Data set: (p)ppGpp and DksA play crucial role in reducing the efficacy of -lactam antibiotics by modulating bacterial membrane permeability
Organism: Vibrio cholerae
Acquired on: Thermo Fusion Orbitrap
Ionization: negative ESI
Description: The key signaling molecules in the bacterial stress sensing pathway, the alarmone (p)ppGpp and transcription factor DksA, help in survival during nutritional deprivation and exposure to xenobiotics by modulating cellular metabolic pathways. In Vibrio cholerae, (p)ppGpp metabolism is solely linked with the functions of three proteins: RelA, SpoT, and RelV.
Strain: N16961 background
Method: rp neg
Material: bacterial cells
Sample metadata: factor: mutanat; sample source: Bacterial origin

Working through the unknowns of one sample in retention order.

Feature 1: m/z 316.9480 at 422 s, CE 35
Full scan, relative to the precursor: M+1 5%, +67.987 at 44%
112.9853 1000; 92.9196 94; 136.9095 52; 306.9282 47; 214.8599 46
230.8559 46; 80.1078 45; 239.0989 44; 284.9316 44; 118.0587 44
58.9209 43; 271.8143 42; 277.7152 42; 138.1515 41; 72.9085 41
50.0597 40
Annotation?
Reads as inorganic or metal-containing ion. Confidence 0.80.

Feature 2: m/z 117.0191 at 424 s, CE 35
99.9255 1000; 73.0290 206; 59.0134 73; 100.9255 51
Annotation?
Ion formula C4H5O4-; adduct and structure open. Much of the strong signal is not assigned to this ion. The spectrum may be mixed.

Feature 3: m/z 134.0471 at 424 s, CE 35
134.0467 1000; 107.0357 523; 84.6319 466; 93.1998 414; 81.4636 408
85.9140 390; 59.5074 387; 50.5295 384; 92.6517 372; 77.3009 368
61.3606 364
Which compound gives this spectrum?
Ion formula probably C5H4N5-. A better scan would help confirm this. Much of the strong signal is not assigned to this ion.

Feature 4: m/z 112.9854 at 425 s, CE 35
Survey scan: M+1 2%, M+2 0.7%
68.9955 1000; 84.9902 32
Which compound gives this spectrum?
[M-H]- of C2HF3O2, probably Trifluoroacetic acid, O=C(O)C(F)(F)F. Class: Carboxylic acids and derivatives. Confidence 0.81.
Assigned peaks: 68.9955 = CF3- (loss of CO2)
Structure candidates for C2HF3O2 [M-H]-, most likely first: Trifluoroacetic acid, O=C(O)C(F)(F)F: 0.81; other: 0.19

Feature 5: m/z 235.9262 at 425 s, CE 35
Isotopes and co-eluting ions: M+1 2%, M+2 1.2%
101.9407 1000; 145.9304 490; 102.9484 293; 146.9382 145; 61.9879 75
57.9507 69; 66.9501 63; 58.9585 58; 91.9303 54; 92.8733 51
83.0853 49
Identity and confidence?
Reads as inorganic or metal-containing ion. Confidence 0.80.

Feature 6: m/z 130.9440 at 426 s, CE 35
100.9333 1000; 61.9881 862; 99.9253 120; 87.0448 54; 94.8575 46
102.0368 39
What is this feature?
Reads as inorganic or metal-containing ion. Confidence 0.80. The spectrum may be mixed.

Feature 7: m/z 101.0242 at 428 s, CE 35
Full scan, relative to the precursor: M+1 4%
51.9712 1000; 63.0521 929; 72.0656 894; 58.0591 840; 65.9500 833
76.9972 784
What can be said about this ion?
Ion formula probably C4H5O3-. A better scan would help confirm this. Much of the strong signal is not assigned to this ion.

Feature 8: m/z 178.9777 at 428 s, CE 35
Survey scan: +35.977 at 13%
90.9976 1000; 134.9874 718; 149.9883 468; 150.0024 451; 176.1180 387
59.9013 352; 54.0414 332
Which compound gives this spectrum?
Reads as inorganic or metal-containing ion. A better scan would help confirm this. Confidence 0.78.
